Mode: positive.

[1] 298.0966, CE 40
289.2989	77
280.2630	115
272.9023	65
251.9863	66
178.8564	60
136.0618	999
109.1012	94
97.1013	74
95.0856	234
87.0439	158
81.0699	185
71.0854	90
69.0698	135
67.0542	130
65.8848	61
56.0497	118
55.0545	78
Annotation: [M+H]+ of C11H15N5O3S; best candidate, uncertain: 5'-methylthioadenosine, CSCC1OC(n2cnc3c(N)ncnc32)C(O)C1O. This spectrum alone may not be enough to confirm it. The spectrum may be mixed. tR 3.8 min.
Chance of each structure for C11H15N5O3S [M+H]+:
  5'-methylthioadenosine, CSCC1OC(n2cnc3c(N)ncnc32)C(O)C1O, p=0.56
  none of these, p=0.44
Annotated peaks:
  m/z 136.0618 C5H6N5+
  m/z 109.1012 C8H13+
  m/z 97.1013 C7H13+
  m/z 95.0856 C7H11+
  m/z 87.0439 C4H7O2+
  m/z 81.0699 C6H9+
  m/z 71.0854 C5H11+
  m/z 69.0698 C5H9+
  m/z 67.0542 C5H7+
  m/z 56.0497 C3H6N+
  m/z 55.0545 C4H7+

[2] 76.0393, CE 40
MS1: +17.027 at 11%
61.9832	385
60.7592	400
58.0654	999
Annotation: Ion formula probably C2H6NO2+. A better scan would help confirm this. Much of the strong signal is not assigned to this ion. tR 3.9 min.

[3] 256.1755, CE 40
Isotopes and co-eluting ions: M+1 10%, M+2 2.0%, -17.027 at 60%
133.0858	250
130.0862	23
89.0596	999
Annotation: Likely pentaethylene glycol, OCCOCCOCCOCCOCCO (C10H22O6, [M+NH4]+). tR 4.1 min.
Chance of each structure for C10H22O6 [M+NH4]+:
  pentaethylene glycol, OCCOCCOCCOCCOCCO, p=0.71
  none of these, p=0.29
Annotated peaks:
  m/z 133.0858 C6H13O3+
  m/z 89.0596 C4H9O2+

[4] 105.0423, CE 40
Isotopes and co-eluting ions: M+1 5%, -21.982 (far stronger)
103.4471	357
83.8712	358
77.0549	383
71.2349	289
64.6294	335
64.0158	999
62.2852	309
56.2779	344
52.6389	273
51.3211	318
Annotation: Ion formula probably C4H6N2Na+. Much of the strong signal is not assigned to this ion. tR 4.2 min.

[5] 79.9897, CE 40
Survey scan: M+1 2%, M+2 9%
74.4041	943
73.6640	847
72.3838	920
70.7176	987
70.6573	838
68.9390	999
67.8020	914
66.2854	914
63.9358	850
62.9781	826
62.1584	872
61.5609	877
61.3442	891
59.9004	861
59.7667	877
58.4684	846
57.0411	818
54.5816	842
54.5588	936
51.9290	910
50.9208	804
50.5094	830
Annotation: Likely inorganic or metal-containing ion. tR 4.3 min.

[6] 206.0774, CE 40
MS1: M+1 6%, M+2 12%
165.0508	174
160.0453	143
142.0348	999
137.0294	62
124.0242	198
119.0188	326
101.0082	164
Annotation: Reads as magnesium adduct ion (MgC8H12N3O2+). tR 4.3 min.

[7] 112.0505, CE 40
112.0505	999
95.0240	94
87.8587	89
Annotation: C4H6N3O+; most likely C4H5N3O as [M+H]+. No structure assigned. A better scan would help confirm this. tR 4.4 min.
Chance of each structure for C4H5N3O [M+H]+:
  Cytosine, N=c1ccnc(O)[nH]1, p=0.25
  none of these, p=0.75
Annotated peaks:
  m/z 112.0505 C4H6N3O+ (precursor)
  m/z 95.0240 C4H3N2O+ (loss of NH3)

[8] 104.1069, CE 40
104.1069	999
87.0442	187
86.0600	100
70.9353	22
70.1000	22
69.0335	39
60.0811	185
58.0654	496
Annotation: [M]+ of C5H14NO; best candidate, uncertain: Choline, C[N+](C)(C)CCO. Likely class: Organonitrogen compounds. The spectrum may be mixed. tR 4.4 min.
Chance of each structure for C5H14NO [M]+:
  Choline, C[N+](C)(C)CCO, p=0.59
  none of these, p=0.41
Annotated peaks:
  m/z 104.1069 C5H14NO+ (precursor)
  m/z 60.0811 C3H10N+ (loss of C2H4O)
  m/z 58.0654 C3H8N+ (loss of C2H6O)

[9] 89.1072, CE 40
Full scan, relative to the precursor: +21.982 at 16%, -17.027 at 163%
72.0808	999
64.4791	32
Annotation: C4H13N2+; most likely C4H12N2 as [M+H]+. No structure assigned. A better scan would help confirm this. tR 4.6 min.
Chance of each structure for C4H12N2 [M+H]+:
  Putrescine, NCCCCN, p=0.34
  none of these, p=0.66
Annotated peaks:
  m/z 72.0808 C4H10N+ (loss of NH3)

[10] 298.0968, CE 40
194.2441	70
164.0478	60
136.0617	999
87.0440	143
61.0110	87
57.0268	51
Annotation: Likely 5'-methylthioadenosine, CSCC1OC(n2cnc3c(N)ncnc32)C(O)C1O or a close isomer (C11H15N5O3S, [M+H]+). tR 4.6 min.
Chance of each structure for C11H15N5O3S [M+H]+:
  5'-methylthioadenosine, CSCC1OC(n2cnc3c(N)ncnc32)C(O)C1O, p=0.22
  none of these, p=0.78
Annotated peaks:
  m/z 164.0478 C4H10N3O2S+
  m/z 136.0617 C5H6N5+
  m/z 87.0440 C4H7O2+
  m/z 61.0110 C2H5S+

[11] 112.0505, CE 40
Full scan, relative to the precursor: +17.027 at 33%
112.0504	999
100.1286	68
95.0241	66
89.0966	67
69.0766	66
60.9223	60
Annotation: Ion formula probably C4H6N3O+. tR 4.7 min.

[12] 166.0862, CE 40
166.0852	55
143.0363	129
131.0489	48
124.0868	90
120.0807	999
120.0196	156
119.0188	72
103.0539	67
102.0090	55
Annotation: C9H12NO2+; most likely C9H11NO2 as [M+H]+. No structure assigned. A better scan would help confirm this. The spectrum may be mixed. tR 4.8 min.
Chance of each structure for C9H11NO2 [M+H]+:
  Phenylalanine, NC(Cc1ccccc1)C(=O)O, p=0.32
  none of these, p=0.68
Annotated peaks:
  m/z 166.0852 C9H12NO2+ (precursor)
  m/z 131.0489 C9H7O+ (loss of H2O + NH3)
  m/z 120.0807 C8H10N+ (loss of CH2O2)
  m/z 120.0196 C7H4O2+•
  m/z 103.0539 C8H7+ (loss of CH5NO2)

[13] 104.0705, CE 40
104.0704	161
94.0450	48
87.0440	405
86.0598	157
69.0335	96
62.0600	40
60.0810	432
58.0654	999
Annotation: C4H10NO2+; most likely C4H9NO2 as [M+H]+. No structure assigned. The spectrum may be mixed. tR 5.0 min.
Annotated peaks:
  m/z 104.0704 C4H10NO2+ (precursor)
  m/z 87.0440 C4H7O2+ (loss of NH3)
  m/z 86.0598 C4H8NO+ (loss of H2O)
  m/z 69.0335 C4H5O+ (loss of H2O + NH3)
  m/z 60.0810 C3H10N+ (loss of CO2)
  m/z 58.0654 C3H8N+ (loss of CH2O2)

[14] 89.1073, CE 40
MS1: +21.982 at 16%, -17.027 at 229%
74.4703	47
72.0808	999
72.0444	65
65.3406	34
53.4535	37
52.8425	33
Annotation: [M+H]+ of C4H12N2; a weak lead is Putrescine, NCCCCN or something close to it. Likely class: Organonitrogen compounds. tR 5.3 min.
Chance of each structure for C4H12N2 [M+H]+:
  Putrescine, NCCCCN, p=0.46
  none of these, p=0.54
Annotated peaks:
  m/z 72.0808 C4H10N+ (loss of NH3)

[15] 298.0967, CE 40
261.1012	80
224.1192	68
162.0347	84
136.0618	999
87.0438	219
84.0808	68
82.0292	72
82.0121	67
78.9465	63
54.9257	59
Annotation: C11H16N5O3S+; most likely C11H15N5O3S as [M+H]+. No structure assigned. tR 5.3 min.
Annotated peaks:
  m/z 136.0618 C5H6N5+
  m/z 87.0438 C4H7O2+
  m/z 84.0808 C5H10N+
  m/z 82.0292 C4H4NO+

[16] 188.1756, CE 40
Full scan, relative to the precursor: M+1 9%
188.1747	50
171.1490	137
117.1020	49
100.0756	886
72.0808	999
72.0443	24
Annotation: Likely N8-Acetylspermidine, CC(=O)NCCCCNCCCN or a close isomer (C9H21N3O, [M+H]+). tR 5.6 min.
Chance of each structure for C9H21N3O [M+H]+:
  N1-Acetylspermidine, CC(=O)NCCCNCCCCN, p=0.30
  N8-Acetylspermidine, CC(=O)NCCCCNCCCN, p=0.06
  none of these, p=0.64
Annotated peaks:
  m/z 188.1747 C9H22N3O+ (precursor)
  m/z 171.1490 C9H19N2O+ (loss of NH3)
  m/z 117.1020 C5H13N2O+ (loss of C4H9N)
  m/z 100.0756 C5H10NO+ (loss of C4H12N2)
  m/z 72.0808 C4H10N+

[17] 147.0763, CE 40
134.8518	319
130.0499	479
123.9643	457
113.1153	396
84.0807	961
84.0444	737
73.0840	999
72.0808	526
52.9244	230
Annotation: The ion is C5H11N2O3+. The spectrum may be mixed. tR 5.6 min.

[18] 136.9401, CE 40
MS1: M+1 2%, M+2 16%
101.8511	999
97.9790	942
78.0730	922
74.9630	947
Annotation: Likely inorganic or metal-containing ion. tR 5.6 min.

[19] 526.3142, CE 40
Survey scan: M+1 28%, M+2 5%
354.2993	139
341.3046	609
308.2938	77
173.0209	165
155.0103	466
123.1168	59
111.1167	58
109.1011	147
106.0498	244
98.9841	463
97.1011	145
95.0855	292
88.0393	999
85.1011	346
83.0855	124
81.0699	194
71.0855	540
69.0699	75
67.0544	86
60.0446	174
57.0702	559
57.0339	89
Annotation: Tentatively the lipid LPS 18:0 (C24H48NO9P, [M+H]+). tR 5.7 min.
Annotated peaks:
  m/z 354.2993 C21H40NO3+
  m/z 341.3046 C21H41O3+
  m/z 308.2938 C20H38NO+
  m/z 173.0209 C3H10O6P+
  m/z 155.0103 C3H8O5P+
  m/z 123.1168 C9H15+
  m/z 111.1167 C8H15+
  m/z 109.1011 C8H13+
  m/z 106.0498 C3H8NO3+
  m/z 98.9841 H4O4P+
  m/z 97.1011 C7H13+
  m/z 95.0855 C7H11+
  m/z 88.0393 C3H6NO2+
  m/z 85.1011 C6H13+
  m/z 83.0855 C6H11+
  m/z 81.0699 C6H9+
  m/z 71.0855 C5H11+
  m/z 69.0699 C5H9+
  m/z 67.0544 C5H7+
  m/z 60.0446 C2H6NO+
  m/z 57.0702 C4H9+
  m/z 57.0339 C3H5O+

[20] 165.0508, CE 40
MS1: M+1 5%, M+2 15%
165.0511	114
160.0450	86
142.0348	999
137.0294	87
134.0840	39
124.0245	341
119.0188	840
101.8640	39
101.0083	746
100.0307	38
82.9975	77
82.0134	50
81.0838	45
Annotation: Reads as magnesium adduct ion (MgC6H9N2O2+). tR 5.8 min.

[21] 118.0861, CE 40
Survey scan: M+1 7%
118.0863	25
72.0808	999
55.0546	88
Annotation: The ion is C5H12NO2+. Likely class: Carboxylic acids and derivatives. tR 5.8 min.
Annotated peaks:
  m/z 118.0863 C5H12NO2+ (precursor)
  m/z 72.0808 C4H10N+ (loss of CH2O2)
  m/z 55.0546 C4H7+ (loss of CH5NO2)

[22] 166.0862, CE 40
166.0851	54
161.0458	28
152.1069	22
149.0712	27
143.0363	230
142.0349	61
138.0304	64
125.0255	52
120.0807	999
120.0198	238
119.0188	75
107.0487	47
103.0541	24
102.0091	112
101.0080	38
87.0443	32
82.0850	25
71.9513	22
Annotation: C9H12NO2+; most likely C9H11NO2 as [M+H]+. No structure assigned. The spectrum may be mixed. tR 6.3 min.
Chance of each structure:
  Cinnamic acid, O=C(O)C=Cc1ccccc1 as [M+NH4]+, p=0.13
  Phenylalanine, NC(Cc1ccccc1)C(=O)O as [M+H]+, p=0.07
  none of these, p=0.80
Annotated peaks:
  m/z 166.0851 C9H12NO2+ (precursor)
  m/z 120.0807 C8H10N+ (loss of CH2O2)
  m/z 120.0198 C7H4O2+•
  m/z 107.0487 C7H7O+ (loss of C2H5NO)

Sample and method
Source: Homo sapiens
MS platform: Thermo Q Exactive Plus Orbitrap
Preparation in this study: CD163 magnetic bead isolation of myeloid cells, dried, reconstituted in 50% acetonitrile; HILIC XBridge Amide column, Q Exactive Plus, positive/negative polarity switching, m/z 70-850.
Clinical group: glioblastoma
Material: tumor-infiltrating myeloid cells
Run details: treatment: Tumor; chromatography: HILIC; Water''s Xbridge amide (100 x 3mm, 3.5 um)
Dataset: Title: Myeloid cell-derived creatine in the hypoxic niche promotes glioblastoma growth
